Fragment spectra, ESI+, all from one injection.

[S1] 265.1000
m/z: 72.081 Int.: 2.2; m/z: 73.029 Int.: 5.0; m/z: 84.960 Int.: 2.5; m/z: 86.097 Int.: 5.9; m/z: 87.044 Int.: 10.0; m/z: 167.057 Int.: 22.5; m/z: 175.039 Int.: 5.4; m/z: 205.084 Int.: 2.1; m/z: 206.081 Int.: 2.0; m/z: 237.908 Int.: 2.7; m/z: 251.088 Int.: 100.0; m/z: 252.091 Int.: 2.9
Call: By mass alone: 87.044 C4H7O2+, 86.097 C5H12N+. No confident formula. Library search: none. Observed at 68 s.

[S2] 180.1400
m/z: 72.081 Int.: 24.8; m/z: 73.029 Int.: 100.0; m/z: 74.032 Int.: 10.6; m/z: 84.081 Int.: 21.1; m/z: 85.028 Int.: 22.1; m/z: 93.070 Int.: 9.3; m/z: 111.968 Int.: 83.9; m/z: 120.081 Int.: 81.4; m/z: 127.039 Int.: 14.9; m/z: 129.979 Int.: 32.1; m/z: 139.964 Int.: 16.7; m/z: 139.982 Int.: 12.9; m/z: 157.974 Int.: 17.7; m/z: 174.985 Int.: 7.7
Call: By mass alone: 120.081 C8H10N+, 93.070 C7H9+, 84.081 C5H10N+, 72.081 C4H10N+. Possible markers: 120.081 (phenylalanine immonium), 84.081 (lysine or pipecolate immonium). No confident formula. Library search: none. Observed at 78 s.

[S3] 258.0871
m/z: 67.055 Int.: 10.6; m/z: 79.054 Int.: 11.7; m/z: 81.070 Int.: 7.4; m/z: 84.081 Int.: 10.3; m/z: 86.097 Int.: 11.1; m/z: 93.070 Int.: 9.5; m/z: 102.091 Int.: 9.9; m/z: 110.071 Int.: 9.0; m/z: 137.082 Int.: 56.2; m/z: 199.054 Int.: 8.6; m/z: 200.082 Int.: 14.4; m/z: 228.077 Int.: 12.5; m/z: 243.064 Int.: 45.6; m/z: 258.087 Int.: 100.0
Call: Mass differences fit CH2O to 228.077. By mass alone: 137.082 C6H9N4+, 110.071 C5H8N3+, 102.091 C5H12NO+, 93.070 C7H9+, 86.097 C5H12N+, 84.081 C5H10N+, 81.070 C6H9+, 79.054 C6H7+, 67.055 C5H7+. Possible markers: 110.071 (histidine immonium), 86.097 (leucine or isoleucine immonium), 84.081 (lysine or pipecolate immonium). No confident formula. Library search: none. Observed at 101 s.

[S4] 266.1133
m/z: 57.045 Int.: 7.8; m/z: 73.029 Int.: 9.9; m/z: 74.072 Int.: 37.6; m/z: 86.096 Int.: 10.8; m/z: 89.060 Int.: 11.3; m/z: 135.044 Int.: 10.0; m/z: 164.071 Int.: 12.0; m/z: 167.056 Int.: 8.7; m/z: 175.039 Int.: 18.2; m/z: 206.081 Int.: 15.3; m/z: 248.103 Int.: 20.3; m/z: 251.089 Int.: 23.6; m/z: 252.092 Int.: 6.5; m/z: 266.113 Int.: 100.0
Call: Ion C12H16N3O4+, likely [M+H]+ of C12H15N3O4; structure open. Observed at 91 s.
Annotated peaks: 57.045 C2H5N2+ | 73.029 C3H5O2+ | 86.096 C5H12N+ | 89.060 C4H9O2+ | 135.044 C8H7O2+ | 164.071 C9H10NO2+ | 175.039 C10H7O3+ loss of C2H9N3O | 206.081 C11H12NO3+ loss of CH4N2O | 248.103 C12H14N3O3+ loss of H2O | 266.113 C12H16N3O4+ precursor

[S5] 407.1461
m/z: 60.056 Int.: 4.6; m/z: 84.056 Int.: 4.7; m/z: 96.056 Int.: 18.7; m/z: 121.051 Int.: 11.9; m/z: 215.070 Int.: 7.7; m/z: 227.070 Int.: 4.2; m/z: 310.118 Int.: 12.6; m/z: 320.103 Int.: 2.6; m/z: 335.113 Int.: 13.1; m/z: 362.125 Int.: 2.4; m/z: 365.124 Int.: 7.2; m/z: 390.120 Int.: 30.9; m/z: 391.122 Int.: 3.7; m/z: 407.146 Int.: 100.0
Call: Mass differences fit NH3 to 390.120. Candidate ion formulas, none certain: C20H19N6O4+ (89% of fragment height). Top candidate: [M+H]+ of C20H18N6O4. Under C20H19N6O4+: assigned ions: 390.120 C20H16N5O4+, 365.124 C19H17N4O4+, 362.125 C19H16N5O3+, 335.113 C18H15N4O3+, 320.103 C18H14N3O3+, 310.118 C17H16N3O3+, 227.070 C14H11O3+, 215.070 C13H11O3+, 121.051 C5H5N4+, 96.056 C4H6N3+, 84.056 C3H6N3+. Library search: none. Observed at 42 s.

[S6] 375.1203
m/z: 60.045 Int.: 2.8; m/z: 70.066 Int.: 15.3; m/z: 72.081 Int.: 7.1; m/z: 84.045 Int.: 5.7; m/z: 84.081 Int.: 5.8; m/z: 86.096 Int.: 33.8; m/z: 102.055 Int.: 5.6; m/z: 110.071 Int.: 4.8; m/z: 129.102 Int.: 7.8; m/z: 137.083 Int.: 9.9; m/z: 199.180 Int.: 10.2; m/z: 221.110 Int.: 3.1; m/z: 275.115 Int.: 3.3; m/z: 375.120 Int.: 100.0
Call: By mass alone: 110.071 C5H8N3+, 102.055 C4H8NO2+, 86.096 C5H12N+, 84.081 C5H10N+, 84.045 C4H6NO+, 72.081 C4H10N+, 70.066 C4H8N+, 60.045 C2H6NO+. Possible markers: 86.096 (leucine or isoleucine immonium), 84.081 (lysine or pipecolate immonium), 84.045 (glutamate or glutamine fragment). No confident formula. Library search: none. Observed at 88 s.

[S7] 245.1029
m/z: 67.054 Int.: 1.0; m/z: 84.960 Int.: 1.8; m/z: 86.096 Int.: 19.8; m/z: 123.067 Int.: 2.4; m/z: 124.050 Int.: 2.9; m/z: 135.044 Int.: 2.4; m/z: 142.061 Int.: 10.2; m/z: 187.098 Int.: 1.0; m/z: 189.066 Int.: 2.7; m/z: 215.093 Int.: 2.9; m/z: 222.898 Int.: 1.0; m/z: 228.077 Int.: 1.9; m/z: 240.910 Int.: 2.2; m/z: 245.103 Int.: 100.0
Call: Ion C12H13N4O2+, likely [M+H]+ of C12H12N4O2; structure open. Observed at 103 s.
Annotated peaks: 67.054 C5H7+ | 123.067 C5H7N4+ | 124.050 C5H6N3O+ | 135.044 C8H7O2+ | 142.061 C5H8N3O2+ | 187.098 C10H11N4+ loss of C2H2O2 | 189.066 C10H9N2O2+ loss of C2H4N2 | 215.093 C11H11N4O+ loss of CH2O | 228.077 C12H10N3O2+ loss of NH3 | 245.103 C12H13N4O2+ precursor

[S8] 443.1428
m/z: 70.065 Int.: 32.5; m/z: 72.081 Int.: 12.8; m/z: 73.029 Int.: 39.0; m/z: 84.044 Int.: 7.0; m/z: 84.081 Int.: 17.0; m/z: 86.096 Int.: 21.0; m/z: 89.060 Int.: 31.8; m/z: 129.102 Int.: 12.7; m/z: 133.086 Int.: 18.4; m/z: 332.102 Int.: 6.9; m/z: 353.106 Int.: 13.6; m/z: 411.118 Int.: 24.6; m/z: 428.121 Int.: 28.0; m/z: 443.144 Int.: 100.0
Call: Mass differences fit CH4O to 411.118. By mass alone: 133.086 C6H13O3+, 129.102 C6H13N2O+, 89.060 C4H9O2+, 86.096 C5H12N+, 84.081 C5H10N+, 84.044 C4H6NO+, 73.029 C3H5O2+, 72.081 C4H10N+, 70.065 C4H8N+. Possible markers: 133.086 (polyethylene glycol unit), 89.060 (polyethylene glycol unit), 86.096 (leucine or isoleucine immonium). No confident formula. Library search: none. Observed at 98 s.

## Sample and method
Source given for the study: environmental samples
MS platform: Q Exactive
Preparation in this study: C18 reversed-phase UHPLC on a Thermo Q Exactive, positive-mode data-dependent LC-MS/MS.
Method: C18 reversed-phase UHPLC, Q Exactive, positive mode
Study: EMP 500 Metabolomics
Tags: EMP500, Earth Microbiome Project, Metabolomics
